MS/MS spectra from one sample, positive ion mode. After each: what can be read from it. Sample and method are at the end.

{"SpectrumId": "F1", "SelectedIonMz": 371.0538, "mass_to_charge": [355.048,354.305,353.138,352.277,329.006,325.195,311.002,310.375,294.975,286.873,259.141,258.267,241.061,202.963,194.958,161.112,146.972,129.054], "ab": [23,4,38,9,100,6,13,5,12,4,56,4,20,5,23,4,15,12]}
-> Likely metal adduct ion. This scan alone may not settle the call. (p = 0.76). Observed at 73.6 min.

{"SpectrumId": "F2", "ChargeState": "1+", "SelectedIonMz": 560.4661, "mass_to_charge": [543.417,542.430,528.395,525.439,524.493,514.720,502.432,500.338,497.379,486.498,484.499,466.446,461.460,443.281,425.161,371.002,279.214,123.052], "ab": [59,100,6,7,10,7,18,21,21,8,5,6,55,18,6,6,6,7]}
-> Composition C35H62NO4+; not identified further. This scan alone may not settle the call. Observed at 73.8 min.

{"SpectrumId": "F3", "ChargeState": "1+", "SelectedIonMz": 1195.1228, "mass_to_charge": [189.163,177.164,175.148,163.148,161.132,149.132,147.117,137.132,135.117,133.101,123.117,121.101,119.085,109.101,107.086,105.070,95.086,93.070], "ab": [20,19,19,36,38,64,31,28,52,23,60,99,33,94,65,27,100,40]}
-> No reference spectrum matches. No confident formula. By mass alone: 149.132 C11H17+, 135.117 C10H15+, 123.117 C9H15+, 121.101 C9H13+, 109.101 C8H13+, 107.086 C8H11+, 95.086 C7H11+, 93.070 C7H9+. Observed at 73.8 min.

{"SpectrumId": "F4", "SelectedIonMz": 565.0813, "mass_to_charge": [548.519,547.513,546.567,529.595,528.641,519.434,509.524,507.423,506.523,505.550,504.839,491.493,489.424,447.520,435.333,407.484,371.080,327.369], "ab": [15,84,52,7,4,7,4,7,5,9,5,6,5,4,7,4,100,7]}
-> Best ion formula, uncertain: C16H27N2O16P2+. Observed at 74.1 min.

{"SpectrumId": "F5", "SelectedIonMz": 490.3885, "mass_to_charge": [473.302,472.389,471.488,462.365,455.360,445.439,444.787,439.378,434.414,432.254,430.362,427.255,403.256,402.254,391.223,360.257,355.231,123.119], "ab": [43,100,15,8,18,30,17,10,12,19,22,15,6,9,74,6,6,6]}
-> Best ion formula, uncertain: C30H52NO4+. Some main peaks are unassigned, so the spectrum may be mixed. Observed at 74.4 min.

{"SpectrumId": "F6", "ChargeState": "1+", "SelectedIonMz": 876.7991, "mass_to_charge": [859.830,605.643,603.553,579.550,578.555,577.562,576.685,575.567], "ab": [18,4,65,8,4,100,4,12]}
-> Composition C55H106NO6+; not identified further. This scan alone may not settle the call. Observed at 74.5 min.

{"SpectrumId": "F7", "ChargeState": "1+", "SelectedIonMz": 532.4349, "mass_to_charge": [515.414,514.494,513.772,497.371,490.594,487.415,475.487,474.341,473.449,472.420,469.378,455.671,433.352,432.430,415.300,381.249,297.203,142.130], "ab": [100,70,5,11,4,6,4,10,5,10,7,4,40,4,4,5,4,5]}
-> Best ion formula, uncertain: C33H58NO4+. Observed at 74.6 min.

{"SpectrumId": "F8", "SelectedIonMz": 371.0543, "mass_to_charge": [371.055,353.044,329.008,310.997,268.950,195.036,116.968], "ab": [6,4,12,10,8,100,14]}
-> Likely metal adduct ion. (p = 0.78). Observed at 74.7 min.

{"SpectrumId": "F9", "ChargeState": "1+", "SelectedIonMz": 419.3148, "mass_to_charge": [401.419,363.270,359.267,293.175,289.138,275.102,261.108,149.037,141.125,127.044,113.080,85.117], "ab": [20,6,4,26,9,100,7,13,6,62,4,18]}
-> Composition C26H43O4+; not identified further. This scan alone may not settle the call. Some main peaks are unassigned, so the spectrum may be mixed. Observed at 75.1 min.

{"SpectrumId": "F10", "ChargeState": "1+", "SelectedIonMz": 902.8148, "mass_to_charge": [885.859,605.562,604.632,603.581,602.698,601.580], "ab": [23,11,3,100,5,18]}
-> Best ion formula, uncertain: C57H108NO6+. Observed at 75.2 min.

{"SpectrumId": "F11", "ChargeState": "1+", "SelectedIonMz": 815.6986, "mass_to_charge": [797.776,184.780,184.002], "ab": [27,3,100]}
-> Best ion formula, uncertain: C47H96N2O6P+. This scan alone may not settle the call. Observed at 75.3 min.

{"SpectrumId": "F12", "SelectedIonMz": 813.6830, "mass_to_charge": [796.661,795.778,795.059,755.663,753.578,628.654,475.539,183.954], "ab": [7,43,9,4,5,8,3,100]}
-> Best ion formula, uncertain: C47H94N2O6P+. This scan alone may not settle the call. Observed at 75.5 min.

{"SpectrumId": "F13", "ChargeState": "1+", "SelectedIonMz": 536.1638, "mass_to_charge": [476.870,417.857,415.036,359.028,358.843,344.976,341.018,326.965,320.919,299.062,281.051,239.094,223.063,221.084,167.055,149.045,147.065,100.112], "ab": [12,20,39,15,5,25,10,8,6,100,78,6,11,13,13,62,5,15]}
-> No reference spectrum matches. No confident formula. By mass alone: 149.045 C5H9O5+, 100.112 C6H14N+. Observed at 75.6 min.

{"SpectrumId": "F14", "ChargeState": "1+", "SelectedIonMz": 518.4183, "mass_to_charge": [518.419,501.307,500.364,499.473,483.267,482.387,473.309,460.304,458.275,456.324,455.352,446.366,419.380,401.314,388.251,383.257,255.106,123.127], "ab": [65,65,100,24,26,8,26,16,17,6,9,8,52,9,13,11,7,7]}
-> Best ion formula, uncertain: C32H56NO4+. This scan alone may not settle the call. Some main peaks are unassigned, so the spectrum may be mixed. Observed at 75.6 min.

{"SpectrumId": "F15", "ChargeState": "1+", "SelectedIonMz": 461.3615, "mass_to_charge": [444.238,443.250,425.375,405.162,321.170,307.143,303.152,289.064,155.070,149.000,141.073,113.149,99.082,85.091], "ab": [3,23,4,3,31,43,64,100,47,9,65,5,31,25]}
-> Composition C29H49O4+; not identified further. This scan alone may not settle the call. Some main peaks are unassigned, so the spectrum may be mixed. Observed at 75.7 min.

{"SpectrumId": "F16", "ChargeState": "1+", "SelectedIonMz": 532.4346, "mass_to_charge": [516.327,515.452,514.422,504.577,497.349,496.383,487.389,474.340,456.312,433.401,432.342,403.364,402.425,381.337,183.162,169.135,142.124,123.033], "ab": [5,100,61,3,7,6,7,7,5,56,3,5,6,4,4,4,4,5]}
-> Best ion formula, uncertain: C33H58NO4+. This scan alone may not settle the call. Observed at 75.8 min.

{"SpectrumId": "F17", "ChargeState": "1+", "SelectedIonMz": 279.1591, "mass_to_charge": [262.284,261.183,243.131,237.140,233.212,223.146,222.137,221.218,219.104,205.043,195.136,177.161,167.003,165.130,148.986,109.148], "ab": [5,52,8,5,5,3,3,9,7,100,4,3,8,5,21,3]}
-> Composition C16H23O4+; not identified further. This scan alone may not settle the call. Some main peaks are unassigned, so the spectrum may be mixed. Observed at 75.9 min.

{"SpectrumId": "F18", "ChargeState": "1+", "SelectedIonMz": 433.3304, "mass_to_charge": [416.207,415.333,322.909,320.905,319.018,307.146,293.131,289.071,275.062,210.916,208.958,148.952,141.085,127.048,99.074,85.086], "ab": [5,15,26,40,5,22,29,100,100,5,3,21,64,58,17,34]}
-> Best ion formula, uncertain: C27H45O4+. Some main peaks are unassigned, so the spectrum may be mixed. Observed at 76.2 min.

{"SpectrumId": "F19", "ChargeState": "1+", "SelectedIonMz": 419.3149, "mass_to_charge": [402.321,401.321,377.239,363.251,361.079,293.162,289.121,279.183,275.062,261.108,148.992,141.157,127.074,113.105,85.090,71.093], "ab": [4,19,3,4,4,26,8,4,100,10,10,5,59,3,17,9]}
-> Composition C26H43O4+; not identified further. This scan alone may not settle the call. Some main peaks are unassigned, so the spectrum may be mixed. Observed at 76.3 min.

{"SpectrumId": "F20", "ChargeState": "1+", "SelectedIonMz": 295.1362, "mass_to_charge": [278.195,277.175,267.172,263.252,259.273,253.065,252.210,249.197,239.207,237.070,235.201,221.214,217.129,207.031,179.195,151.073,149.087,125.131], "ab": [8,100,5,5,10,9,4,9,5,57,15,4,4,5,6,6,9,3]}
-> Likely siloxane background ion. This scan alone may not settle the call. (p = 0.93). Observed at 76.3 min.

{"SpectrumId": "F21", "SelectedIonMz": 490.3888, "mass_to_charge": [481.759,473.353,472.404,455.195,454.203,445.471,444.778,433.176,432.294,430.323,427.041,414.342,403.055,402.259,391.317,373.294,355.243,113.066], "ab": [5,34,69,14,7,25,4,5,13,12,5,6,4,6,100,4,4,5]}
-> Best ion formula, uncertain: C30H52NO4+. This scan alone may not settle the call. Observed at 76.6 min.

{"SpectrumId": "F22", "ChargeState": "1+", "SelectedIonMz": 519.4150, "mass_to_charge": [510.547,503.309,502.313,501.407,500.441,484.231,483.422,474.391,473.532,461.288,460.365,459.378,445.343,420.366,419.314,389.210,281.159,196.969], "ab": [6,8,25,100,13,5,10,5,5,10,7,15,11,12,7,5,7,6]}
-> Assigned ions: 501.407 C31H53N2O3+, 445.343 C27H45N2O3+. Best ion formula, uncertain: C31H55N2O4+. (p = 0.76). Observed at 76.7 min.

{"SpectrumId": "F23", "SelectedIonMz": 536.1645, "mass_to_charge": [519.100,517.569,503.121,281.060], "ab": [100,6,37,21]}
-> Likely siloxane background ion. This scan alone may not settle the call. (p = 0.93). Observed at 76.8 min.

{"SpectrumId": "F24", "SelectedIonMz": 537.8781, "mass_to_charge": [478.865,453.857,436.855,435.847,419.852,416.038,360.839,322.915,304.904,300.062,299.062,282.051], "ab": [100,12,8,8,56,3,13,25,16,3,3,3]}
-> Likely inorganic or metal-containing ion. (p = 0.80). Observed at 77.0 min.

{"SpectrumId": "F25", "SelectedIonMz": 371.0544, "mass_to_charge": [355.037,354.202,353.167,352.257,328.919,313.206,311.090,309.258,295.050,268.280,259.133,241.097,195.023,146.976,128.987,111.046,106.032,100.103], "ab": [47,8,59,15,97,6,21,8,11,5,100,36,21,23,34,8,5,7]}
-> Likely metal adduct ion. This scan alone may not settle the call. (p = 0.75). Observed at 77.0 min.

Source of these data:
Species: Mus musculus
MS platform: LTQ Orbitrap Velos Pro
Method: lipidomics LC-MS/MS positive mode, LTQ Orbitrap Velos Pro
Treatment: mock inoculation (PBS)
Time: 1 days
Material: lung
Data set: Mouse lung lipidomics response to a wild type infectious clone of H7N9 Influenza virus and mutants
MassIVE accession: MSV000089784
